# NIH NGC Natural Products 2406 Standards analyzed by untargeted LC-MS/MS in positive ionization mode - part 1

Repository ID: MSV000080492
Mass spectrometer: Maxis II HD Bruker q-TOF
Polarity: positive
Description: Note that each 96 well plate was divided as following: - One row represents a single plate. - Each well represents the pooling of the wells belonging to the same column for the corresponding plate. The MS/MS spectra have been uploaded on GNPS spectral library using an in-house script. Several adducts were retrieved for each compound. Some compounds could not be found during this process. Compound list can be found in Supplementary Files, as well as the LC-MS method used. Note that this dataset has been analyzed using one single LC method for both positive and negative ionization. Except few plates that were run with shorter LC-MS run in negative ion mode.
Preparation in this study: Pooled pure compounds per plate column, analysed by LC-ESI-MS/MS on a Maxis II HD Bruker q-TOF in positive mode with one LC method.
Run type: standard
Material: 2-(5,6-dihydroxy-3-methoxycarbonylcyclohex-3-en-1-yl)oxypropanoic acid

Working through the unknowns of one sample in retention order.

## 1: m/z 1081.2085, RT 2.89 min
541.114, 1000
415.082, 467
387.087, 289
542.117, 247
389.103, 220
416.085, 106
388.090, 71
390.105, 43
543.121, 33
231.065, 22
Ion formula probably C60H41O20+. Another ion of the same compound would help confirm this. Much of the strong signal is not assigned to this ion.

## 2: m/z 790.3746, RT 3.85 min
387.182, 1000
388.185, 203
286.086, 103 = C19H12NO2+
287.095, 98
285.075, 91 = C16H13O5+
317.109, 68 = C10H21O11+
372.161, 40 = C24H22NO3+
357.173, 31
227.069, 30
324.141, 28
288.097, 23
355.153, 23
256.071, 22
219.099, 22
Ion formula probably C44H56NO12+. Another ion of the same compound would help confirm this.

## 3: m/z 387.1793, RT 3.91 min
387.183, 1000 = precursor
325.144, 645 = C20H21O4+
287.093, 633 = C16H15O5+
227.070, 487 = C14H11O3+
286.085, 363
317.106, 301
199.075, 295 = C13H11O2+
357.170, 272 = C21H25O5+
285.078, 247 = C16H13O5+
255.067, 229 = C15H11O4+
259.096, 191 = C15H15O4+
271.061, 187 = C15H11O5+
372.161, 171
228.075, 161
Tentatively (+)Gomisin-M2, COc1cc2c(c(OC)c1OC)-c1c(cc3c(c1O)OCO3)CC(C)C(C)C2 or a related isomer (C22H26O6, [M+H]+). Likely class: Tannins.
Chance of each structure for C22H26O6 [M+H]+: Gomisin L2, COc1c(O)cc2c(c1OC)-c1c(cc3c(c1OC)OCO3)CC(C)C(C)C2: 0.18 | (+)Gomisin-M2, COc1cc2c(c(OC)c1OC)-c1c(cc3c(c1O)OCO3)CC(C)C(C)C2: 0.10 | Schisanhenol B, COc1cc2c(c(O)c1OC)-c1c(cc3c(c1OC)OCO3)CC(C)C(C)C2: 0.08 | other: 0.64

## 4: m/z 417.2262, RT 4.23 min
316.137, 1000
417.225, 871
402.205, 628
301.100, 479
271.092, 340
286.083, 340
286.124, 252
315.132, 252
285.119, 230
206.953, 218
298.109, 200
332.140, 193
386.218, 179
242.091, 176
Ion formula probably C24H33O6+. Much of the strong signal is not assigned to this ion.

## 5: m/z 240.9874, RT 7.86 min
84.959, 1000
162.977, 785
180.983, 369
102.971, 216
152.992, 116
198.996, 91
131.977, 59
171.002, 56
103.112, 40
Reads as inorganic or metal-containing ion.

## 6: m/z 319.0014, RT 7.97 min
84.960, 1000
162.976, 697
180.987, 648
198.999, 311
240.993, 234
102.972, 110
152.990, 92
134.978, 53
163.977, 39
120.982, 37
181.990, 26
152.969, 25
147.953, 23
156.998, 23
Reads as inorganic or metal-containing ion.

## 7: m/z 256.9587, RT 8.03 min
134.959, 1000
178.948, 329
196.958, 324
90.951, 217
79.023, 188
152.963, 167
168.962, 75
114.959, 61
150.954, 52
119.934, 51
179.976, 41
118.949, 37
Reads as inorganic or metal-containing ion.
